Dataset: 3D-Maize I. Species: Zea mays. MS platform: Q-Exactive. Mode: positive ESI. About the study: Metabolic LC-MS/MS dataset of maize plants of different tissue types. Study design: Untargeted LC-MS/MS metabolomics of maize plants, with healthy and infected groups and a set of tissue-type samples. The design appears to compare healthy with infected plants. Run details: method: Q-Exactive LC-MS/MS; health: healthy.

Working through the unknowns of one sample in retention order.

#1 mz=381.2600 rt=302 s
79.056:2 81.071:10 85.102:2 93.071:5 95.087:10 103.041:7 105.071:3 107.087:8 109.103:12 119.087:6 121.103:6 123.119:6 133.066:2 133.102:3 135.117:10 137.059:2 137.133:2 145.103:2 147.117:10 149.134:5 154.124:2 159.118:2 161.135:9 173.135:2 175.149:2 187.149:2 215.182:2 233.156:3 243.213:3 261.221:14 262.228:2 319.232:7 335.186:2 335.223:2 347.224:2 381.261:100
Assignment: Best ion formula, uncertain: C20H38NaO5+. Another ion of the same compound would help confirm this.

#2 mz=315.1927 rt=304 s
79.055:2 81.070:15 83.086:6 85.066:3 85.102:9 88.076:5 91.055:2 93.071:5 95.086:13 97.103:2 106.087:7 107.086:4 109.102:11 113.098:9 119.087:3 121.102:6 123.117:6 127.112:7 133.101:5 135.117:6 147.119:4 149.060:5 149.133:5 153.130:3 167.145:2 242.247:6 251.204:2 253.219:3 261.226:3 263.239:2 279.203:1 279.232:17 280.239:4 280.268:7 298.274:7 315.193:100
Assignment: Ion formula C18H28NaO3+; adduct and structure open. Another ion of the same compound would help confirm this.

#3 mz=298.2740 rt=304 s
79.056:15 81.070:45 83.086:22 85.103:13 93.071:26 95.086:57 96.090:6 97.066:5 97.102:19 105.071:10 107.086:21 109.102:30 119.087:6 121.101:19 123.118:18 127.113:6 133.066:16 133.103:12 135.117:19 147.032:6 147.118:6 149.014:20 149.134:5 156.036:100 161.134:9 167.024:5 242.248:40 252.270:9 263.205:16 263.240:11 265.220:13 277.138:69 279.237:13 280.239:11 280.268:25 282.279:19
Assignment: Ion formula C18H36NO2+; adduct and structure open.

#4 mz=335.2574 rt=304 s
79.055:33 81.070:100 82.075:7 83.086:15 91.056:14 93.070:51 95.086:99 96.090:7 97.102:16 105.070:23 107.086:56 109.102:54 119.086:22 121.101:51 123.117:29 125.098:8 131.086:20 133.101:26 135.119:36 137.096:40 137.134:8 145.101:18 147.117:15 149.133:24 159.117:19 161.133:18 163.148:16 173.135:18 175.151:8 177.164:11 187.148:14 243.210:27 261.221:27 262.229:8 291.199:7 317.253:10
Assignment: Fragments with one fitting formula: 107.086 C8H11+, 95.086 C7H11+, 81.070 C6H9+. Candidate ion formulas, none certain: C21H35O3+, score 0.88. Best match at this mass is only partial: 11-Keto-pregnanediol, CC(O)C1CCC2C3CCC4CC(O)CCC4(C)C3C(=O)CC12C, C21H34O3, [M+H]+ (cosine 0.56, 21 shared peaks).

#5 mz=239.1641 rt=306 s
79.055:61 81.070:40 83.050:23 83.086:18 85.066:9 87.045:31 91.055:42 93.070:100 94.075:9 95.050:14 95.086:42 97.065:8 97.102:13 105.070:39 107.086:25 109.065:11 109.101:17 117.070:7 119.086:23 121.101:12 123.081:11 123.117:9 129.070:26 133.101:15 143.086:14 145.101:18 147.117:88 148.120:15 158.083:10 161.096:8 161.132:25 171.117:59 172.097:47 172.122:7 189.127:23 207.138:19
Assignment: Neutral losses: CH4O to 207.138. Ion C14H23O3+, likely [M+H]+ of C14H22O3; structure open.

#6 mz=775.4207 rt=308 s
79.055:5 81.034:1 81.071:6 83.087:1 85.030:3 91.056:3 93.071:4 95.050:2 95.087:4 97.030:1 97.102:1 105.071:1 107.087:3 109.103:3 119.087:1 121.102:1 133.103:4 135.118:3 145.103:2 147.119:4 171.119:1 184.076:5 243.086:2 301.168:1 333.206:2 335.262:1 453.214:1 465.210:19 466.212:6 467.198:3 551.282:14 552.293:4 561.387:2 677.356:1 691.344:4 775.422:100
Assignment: Fragments with one fitting formula: 97.102 C7H13+, 81.034 C5H5O+, 79.055 C6H7+.

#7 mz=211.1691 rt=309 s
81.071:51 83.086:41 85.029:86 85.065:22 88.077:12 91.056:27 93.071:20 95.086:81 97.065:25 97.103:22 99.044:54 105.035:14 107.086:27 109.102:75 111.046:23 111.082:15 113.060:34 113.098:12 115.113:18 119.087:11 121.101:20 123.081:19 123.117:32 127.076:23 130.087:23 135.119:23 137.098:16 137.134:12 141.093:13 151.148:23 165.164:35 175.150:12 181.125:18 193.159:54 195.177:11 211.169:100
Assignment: Neutral losses: H2O to 193.159, CH2O2 to 165.164, C2H4O2 to 151.148. Ion C13H23O2+, likely [M+H]+ of C13H22O2; structure open.

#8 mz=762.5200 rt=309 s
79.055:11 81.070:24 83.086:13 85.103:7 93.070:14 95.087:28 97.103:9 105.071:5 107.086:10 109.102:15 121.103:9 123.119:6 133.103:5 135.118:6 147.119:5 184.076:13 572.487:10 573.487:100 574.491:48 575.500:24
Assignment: Fragments with one fitting formula: 109.102 C8H13+, 93.070 C7H9+, 81.070 C6H9+.
